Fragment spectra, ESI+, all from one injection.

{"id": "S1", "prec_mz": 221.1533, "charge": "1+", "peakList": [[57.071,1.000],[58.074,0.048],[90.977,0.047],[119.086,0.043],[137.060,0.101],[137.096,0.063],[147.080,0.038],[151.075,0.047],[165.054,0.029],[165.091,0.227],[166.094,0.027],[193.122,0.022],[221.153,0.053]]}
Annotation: C14H21O2+; most likely C14H20O2 as [M+H]+. No structure assigned. Confidence 0.81. Eluted at 315 s.
Annotated peaks: 57.071: C4H9+ | 119.086: C9H11+ | 137.060: C8H9O2+ (loss of C6H12) | 137.096: C9H13O+ (loss of C5H8O) | 151.075: C9H11O2+ (loss of C5H10) | 165.091: C10H13O2+ (loss of C4H8) | 221.153: C14H21O2+ precursor
Structure candidates for C14H20O2 [M+H]+, most likely first: 2,6-Di-tert-butyl-1,4-benzoquinone, CC(C)(C)C1=CC(=O)C=C(C(C)(C)C)C1=O: 0.30 | CC(C)(C)C1=CC(=O)C(C(C)(C)C)=CC1=O: 0.13 | 3,5-Di-tert-butyl-o-benzoquinone, CC(C)(C)C1=CC(=O)C(=O)C(C(C)(C)C)=C1: 0.05 | not listed: 0.52

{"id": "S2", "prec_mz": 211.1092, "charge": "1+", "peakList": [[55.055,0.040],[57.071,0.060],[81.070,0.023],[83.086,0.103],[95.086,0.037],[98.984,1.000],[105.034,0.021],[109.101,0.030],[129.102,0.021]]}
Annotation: [M+H]+ of C8H19O4P; a weak lead is Di-n-butyl phosphate, CCCCOP(=O)(O)OCCCC or something close to it. Class: Organic phosphoric acids and derivatives. Confidence 0.51. Eluted at 315 s.
Annotated peaks: 57.071: C4H9+ | 83.086: C6H11+ | 98.984: H4O4P+
Structure candidates for C8H19O4P [M+H]+, most likely first: Di-n-butyl phosphate, CCCCOP(=O)(O)OCCCC: 0.37 | not listed: 0.63

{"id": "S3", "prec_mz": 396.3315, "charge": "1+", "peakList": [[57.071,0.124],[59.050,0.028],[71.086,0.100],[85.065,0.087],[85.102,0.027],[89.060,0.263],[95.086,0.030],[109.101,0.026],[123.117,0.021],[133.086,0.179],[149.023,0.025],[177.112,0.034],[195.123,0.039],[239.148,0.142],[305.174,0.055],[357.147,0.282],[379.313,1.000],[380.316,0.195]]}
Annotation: C20H46NO6+; most likely C20H42O6 as [M+NH4]+. No structure assigned. Some main peaks are unassigned, so the spectrum may be mixed. Eluted at 315 s.

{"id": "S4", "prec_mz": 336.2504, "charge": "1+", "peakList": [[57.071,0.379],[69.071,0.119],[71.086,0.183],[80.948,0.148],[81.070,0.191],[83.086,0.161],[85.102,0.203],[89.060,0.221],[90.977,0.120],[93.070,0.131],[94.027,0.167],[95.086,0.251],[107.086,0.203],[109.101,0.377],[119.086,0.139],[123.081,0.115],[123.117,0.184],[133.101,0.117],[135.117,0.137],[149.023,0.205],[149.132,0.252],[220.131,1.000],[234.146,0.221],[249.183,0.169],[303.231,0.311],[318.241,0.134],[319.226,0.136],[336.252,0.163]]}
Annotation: Ion formula probably C18H35NNaO3+. Confidence 0.59. Eluted at 316 s.
Annotated peaks: 57.071: C4H9+ | 69.071: C5H9+ | 71.086: C5H11+ | 81.070: C6H9+ | 83.086: C6H11+ | 85.102: C6H13+ | 93.070: C7H9+ | 94.027: C3H5NNaO+ | 95.086: C7H11+ | 107.086: C8H11+ | 109.101: C8H13+ | 119.086: C9H11+ | 123.081: C8H11O+ | 123.117: C9H15+ | 133.101: C10H13+ | 135.117: C10H15+ | 149.132: C11H17+ | 220.131: C11H19NNaO2+ | 234.146: C12H21NNaO2+ | 249.183: C14H26NaO2+ (loss of C4H9NO) | 318.241: C18H33NNaO2+ (loss of H2O) | 336.252: C18H35NNaO3+ precursor

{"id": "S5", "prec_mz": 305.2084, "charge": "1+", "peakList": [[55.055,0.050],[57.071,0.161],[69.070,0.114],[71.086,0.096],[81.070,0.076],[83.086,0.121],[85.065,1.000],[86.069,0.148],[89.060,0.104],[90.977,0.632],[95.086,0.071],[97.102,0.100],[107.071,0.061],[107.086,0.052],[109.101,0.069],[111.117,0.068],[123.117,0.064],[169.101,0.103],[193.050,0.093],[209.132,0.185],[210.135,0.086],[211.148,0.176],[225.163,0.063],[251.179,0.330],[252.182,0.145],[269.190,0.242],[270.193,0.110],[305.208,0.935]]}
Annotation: Ion formula probably C17H30NaO3+. Another ion of the same compound would help confirm this. Eluted at 316 s.

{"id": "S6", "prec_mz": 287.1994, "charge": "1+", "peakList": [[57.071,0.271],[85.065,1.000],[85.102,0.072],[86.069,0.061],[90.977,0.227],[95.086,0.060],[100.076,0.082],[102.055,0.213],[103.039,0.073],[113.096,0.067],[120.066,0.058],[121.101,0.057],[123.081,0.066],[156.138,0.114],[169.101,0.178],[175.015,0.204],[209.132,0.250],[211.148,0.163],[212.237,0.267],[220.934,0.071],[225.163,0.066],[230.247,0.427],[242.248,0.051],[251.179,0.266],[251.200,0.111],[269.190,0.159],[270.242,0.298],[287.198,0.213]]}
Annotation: C19H27O2+; most likely C19H26O2 as [M+H]+. No structure assigned. A better scan would help confirm this. Confidence 0.74. Eluted at 316 s.
Annotated peaks: 57.071: C4H9+ | 85.065: C5H9O+ | 85.102: C6H13+ | 95.086: C7H11+ | 113.096: C7H13O+ | 121.101: C9H13+ | 123.081: C8H11O+ | 169.101: C13H13+ | 209.132: C16H17+ (loss of C3H10O2) | 211.148: C16H19+ (loss of C3H8O2) | 225.163: C17H21+ (loss of C2H6O2) | 251.179: C19H23+ (loss of 2 H2O) | 287.198: C19H27O2+ precursor

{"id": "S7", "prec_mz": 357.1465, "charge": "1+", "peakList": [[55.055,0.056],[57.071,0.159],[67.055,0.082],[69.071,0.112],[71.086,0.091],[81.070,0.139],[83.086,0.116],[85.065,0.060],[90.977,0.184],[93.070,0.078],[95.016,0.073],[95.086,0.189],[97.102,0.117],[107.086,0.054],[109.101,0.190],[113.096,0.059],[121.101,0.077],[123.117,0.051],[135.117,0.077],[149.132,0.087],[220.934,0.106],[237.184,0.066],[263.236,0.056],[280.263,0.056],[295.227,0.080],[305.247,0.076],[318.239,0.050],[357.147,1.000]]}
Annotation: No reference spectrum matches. Formula: undetermined. Low-mass fragments fit 135.117 C10H15+, 123.117 C9H15+, 121.101 C9H13+, 113.096 C7H13O+, 109.101 C8H13+, 107.086 C8H11+, 97.102 C7H13+, 95.086 C7H11+, 93.070 C7H9+, 85.065 C5H9O+, 83.086 C6H11+, 81.070 C6H9+, 71.086 C5H11+. Eluted at 318 s.

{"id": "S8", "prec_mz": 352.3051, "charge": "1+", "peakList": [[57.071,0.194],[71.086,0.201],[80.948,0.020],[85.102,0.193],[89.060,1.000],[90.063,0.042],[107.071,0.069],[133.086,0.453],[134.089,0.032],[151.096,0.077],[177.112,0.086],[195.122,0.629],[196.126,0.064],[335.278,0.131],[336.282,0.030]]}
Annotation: [M+NH4]+ of C18H38O5; a weak lead is 2-[2-[2-(2-decoxyethoxy)ethoxy]ethoxy]ethanol, CCCCCCCCCCOCCOCCOCCOCCO or something close to it. Class: Organooxygen compounds. Confidence 0.61. Eluted at 319 s.
Annotated peaks: 57.071: C4H9+ | 71.086: C5H11+ | 85.102: C6H13+ | 107.071: C4H11O3+ | 151.096: C6H15O4+ | 195.122: C8H19O5+
Structure candidates for C18H38O5 [M+NH4]+, most likely first: 2-[2-[2-(2-decoxyethoxy)ethoxy]ethoxy]ethanol, CCCCCCCCCCOCCOCCOCCOCCO: 0.61 | 2-[2-[2-[2-(8-methylnonoxy)ethoxy]ethoxy]ethoxy]ethanol, CC(C)CCCCCCCOCCOCCOCCOCCO: 0.07 | not listed: 0.32

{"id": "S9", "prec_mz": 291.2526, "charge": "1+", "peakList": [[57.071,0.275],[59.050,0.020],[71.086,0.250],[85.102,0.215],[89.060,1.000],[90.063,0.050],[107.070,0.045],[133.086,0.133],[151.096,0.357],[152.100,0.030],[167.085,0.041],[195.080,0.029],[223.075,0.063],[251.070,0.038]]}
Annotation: [M+H]+ of C16H34O4; a weak lead is 2-[2-(2-decoxyethoxy)ethoxy]ethanol, CCCCCCCCCCOCCOCCOCCO or something close to it. Class: Organooxygen compounds. Confidence 0.53. Eluted at 320 s.
Annotated peaks: 57.071: C4H9+ | 71.086: C5H11+ | 85.102: C6H13+ | 107.070: C4H11O3+ | 151.096: C6H15O4+
Structure candidates for C16H34O4 [M+H]+, most likely first: 2-[2-(2-decoxyethoxy)ethoxy]ethanol, CCCCCCCCCCOCCOCCOCCO: 0.53 | 2-[2-(2-decan-2-yloxyethoxy)ethoxy]ethanol, CCCCCCCCC(C)OCCOCCOCCO: 0.04 | not listed: 0.43

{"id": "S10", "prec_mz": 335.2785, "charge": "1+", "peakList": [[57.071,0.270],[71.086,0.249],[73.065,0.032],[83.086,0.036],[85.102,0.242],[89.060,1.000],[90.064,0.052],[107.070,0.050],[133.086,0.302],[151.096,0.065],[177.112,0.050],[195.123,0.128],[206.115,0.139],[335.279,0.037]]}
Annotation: [M+H]+ of C18H38O5; a weak lead is 2-[2-[2-(2-decoxyethoxy)ethoxy]ethoxy]ethanol, CCCCCCCCCCOCCOCCOCCOCCO or something close to it. Confidence 0.69. Eluted at 320 s.
Annotated peaks: 57.071: C4H9+ | 71.086: C5H11+ | 85.102: C6H13+ | 107.070: C4H11O3+ | 151.096: C6H15O4+ | 195.123: C8H19O5+ | 335.279: C18H39O5+ precursor
Structure candidates for C18H38O5 [M+H]+, most likely first: 2-[2-[2-(2-decoxyethoxy)ethoxy]ethoxy]ethanol, CCCCCCCCCCOCCOCCOCCOCCO: 0.69 | not listed: 0.31

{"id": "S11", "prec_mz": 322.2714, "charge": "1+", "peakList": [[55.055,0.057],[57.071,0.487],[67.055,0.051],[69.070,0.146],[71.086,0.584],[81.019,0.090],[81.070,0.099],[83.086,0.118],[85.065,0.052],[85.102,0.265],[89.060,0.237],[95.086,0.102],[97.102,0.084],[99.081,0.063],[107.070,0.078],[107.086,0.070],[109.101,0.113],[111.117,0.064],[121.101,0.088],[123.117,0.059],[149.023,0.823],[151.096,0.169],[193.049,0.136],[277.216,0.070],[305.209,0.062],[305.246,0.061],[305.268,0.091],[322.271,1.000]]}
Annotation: Composition C18H37NNaO2+; not identified further. Another ion of the same compound would help confirm this. Confidence 0.92. Eluted at 320 s.
Annotated peaks: 55.055: C4H7+ | 57.071: C4H9+ | 67.055: C5H7+ | 69.070: C5H9+ | 71.086: C5H11+ | 81.070: C6H9+ | 83.086: C6H11+ | 85.065: C5H9O+ | 85.102: C6H13+ | 95.086: C7H11+ | 97.102: C7H13+ | 99.081: C6H11O+ | 107.086: C8H11+ | 109.101: C8H13+ | 111.117: C8H15+ | 121.101: C9H13+ | 123.117: C9H15+ | 305.246: C18H34NaO2+ (loss of NH3) | 322.271: C18H37NNaO2+ precursor

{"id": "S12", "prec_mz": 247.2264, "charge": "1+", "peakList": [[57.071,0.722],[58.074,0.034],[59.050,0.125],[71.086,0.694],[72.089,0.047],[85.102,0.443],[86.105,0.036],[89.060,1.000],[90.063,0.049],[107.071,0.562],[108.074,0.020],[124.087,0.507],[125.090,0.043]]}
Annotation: [M+H]+ of C14H30O3; a weak lead is 2-(2-decoxyethoxy)ethanol, CCCCCCCCCCOCCOCCO or something close to it. Confidence 0.68. Eluted at 321 s.
Annotated peaks: 57.071: C4H9+ | 59.050: C3H7O+ | 71.086: C5H11+ | 85.102: C6H13+ | 107.071: C4H11O3+
Structure candidates for C14H30O3 [M+H]+, most likely first: 2-(2-decoxyethoxy)ethanol, CCCCCCCCCCOCCOCCO: 0.68 | not listed: 0.32

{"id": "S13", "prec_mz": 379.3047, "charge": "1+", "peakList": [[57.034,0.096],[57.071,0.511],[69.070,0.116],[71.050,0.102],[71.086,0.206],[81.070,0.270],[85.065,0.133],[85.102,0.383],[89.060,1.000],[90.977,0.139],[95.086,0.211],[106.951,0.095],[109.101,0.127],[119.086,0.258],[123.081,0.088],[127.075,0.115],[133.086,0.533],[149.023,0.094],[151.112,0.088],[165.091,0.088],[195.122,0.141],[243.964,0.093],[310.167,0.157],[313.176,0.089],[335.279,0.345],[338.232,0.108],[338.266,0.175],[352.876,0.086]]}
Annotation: Ion formula probably C20H43O6+. Confidence 0.57. Eluted at 322 s.
Annotated peaks: 57.034: C3H5O+ | 57.071: C4H9+ | 69.070: C5H9+ | 71.050: C4H7O+ | 71.086: C5H11+ | 81.070: C6H9+ | 85.065: C5H9O+ | 85.102: C6H13+ | 89.060: C4H9O2+ | 95.086: C7H11+ | 109.101: C8H13+ | 119.086: C9H11+ | 123.081: C8H11O+ | 127.075: C7H11O2+ | 133.086: C6H13O3+ | 151.112: C10H15O+ | 165.091: C10H13O2+ | 195.122: C8H19O5+ | 335.279: C18H39O5+ (loss of C2H4O)
Structure candidates for C20H42O6 [M+H]+, most likely first: 2-[2-[2-[2-(2-decoxyethoxy)ethoxy]ethoxy]ethoxy]ethanol, CCCCCCCCCCOCCOCCOCCOCCOCCO: 0.33 | not listed: 0.67

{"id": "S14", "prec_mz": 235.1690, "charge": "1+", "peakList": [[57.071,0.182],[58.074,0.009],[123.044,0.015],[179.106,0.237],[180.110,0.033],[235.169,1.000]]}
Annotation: Likely 3,5-Ditert-butyl-4-hydroxybenzaldehyde, CC(C)(C)c1cc(C=O)cc(C(C)(C)C)c1O (C15H22O2, [M+H]+). Confidence 0.88. Eluted at 322 s.
Annotated peaks: 57.071: C4H9+ from *C(C)(C)C | 123.044: C7H7O2+ | 179.106: C11H15O2+ from *c1cc(C=O)cc(C(C)(C)C)c1O | 235.169: C15H23O2+ precursor
Structure candidates for C15H22O2 [M+H]+, most likely first: 3,5-Ditert-butyl-4-hydroxybenzaldehyde, CC(C)(C)c1cc(C=O)cc(C(C)(C)C)c1O: 0.88 | 3,5-Di-tert-butylsalicylaldehyde, CC(C)(C)c1cc(C=O)c(O)c(C(C)(C)C)c1: 0.06 | not listed: 0.06

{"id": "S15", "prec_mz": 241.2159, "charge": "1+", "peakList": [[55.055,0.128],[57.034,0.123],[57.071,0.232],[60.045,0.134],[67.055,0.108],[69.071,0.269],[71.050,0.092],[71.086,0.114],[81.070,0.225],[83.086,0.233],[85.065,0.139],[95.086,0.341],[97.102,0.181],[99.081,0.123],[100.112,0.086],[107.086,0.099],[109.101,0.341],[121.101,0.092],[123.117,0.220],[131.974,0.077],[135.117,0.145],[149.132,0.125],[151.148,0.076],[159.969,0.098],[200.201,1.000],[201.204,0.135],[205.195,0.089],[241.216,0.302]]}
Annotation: Composition C15H29O2+; not identified further. Confidence 1.00. Eluted at 323 s.
Annotated peaks: 55.055: C4H7+ | 57.034: C3H5O+ | 57.071: C4H9+ | 67.055: C5H7+ | 69.071: C5H9+ | 71.050: C4H7O+ | 71.086: C5H11+ | 81.070: C6H9+ | 83.086: C6H11+ | 85.065: C5H9O+ | 95.086: C7H11+ | 97.102: C7H13+ | 99.081: C6H11O+ | 107.086: C8H11+ | 109.101: C8H13+ | 121.101: C9H13+ | 123.117: C9H15+ | 151.148: C11H19+ (loss of C4H10O2) | 205.195: C15H25+ (loss of 2 H2O) | 241.216: C15H29O2+ precursor

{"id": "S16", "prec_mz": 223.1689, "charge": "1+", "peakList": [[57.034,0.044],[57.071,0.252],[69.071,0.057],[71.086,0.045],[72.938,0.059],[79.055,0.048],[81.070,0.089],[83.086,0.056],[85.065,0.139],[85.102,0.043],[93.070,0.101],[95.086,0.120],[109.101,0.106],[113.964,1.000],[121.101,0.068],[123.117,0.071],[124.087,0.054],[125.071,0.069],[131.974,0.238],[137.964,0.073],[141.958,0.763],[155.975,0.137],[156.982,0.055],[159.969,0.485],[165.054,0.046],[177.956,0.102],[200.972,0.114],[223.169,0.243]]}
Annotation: C14H23O2+; most likely C14H22O2 as [M+H]+. No structure assigned. Some main peaks are unassigned, so the spectrum may be mixed. Eluted at 323 s.

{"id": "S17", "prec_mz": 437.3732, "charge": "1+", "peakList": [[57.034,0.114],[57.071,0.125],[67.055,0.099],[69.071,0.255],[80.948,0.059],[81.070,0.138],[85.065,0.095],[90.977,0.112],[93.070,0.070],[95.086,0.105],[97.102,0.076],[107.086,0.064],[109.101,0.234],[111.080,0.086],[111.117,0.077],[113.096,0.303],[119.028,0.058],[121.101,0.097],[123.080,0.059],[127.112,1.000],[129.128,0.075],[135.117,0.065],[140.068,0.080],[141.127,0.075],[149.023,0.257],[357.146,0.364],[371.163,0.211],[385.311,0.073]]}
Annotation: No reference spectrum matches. Formula: undetermined. Low-mass fragments fit 149.023 C8H5O3+, 135.117 C10H15+, 129.128 C8H17O+, 127.112 C8H15O+, 123.080 C8H11O+, 121.101 C9H13+, 113.096 C7H13O+, 111.117 C8H15+, 111.080 C7H11O+, 109.101 C8H13+, 107.086 C8H11+, 97.102 C7H13+, 95.086 C7H11+, 93.070 C7H9+, 85.065 C5H9O+, 81.070 C6H9+, 69.071 C5H9+, 67.055 C5H7+. Often a marker: 149.023 (phthalate); isomers are possible. Eluted at 324 s.

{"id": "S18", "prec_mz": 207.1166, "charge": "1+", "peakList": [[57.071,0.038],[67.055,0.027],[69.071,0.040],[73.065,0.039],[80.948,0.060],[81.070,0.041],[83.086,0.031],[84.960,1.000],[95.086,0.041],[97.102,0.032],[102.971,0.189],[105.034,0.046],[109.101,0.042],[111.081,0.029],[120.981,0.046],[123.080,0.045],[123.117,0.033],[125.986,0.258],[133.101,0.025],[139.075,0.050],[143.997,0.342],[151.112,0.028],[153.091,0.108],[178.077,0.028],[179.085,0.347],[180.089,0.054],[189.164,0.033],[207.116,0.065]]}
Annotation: Composition C16H15+; not identified further. A better scan would help confirm this. Some main peaks are unassigned, so the spectrum may be mixed. Eluted at 324 s.

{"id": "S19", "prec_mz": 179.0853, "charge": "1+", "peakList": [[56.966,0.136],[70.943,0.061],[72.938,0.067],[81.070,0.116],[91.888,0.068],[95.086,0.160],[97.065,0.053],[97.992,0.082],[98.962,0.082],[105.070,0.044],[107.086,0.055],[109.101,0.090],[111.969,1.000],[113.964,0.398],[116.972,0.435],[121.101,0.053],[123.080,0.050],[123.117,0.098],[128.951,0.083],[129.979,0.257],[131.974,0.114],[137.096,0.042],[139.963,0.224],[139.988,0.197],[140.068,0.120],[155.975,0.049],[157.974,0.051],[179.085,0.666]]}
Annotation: Reads as inorganic or metal-containing ion. Confidence 0.80. Eluted at 325 s.

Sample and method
Mass spectrometer: Q Exactive
Study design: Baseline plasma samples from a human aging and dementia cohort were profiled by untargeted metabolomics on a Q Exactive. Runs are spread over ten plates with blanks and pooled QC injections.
Run type: blank
Dataset: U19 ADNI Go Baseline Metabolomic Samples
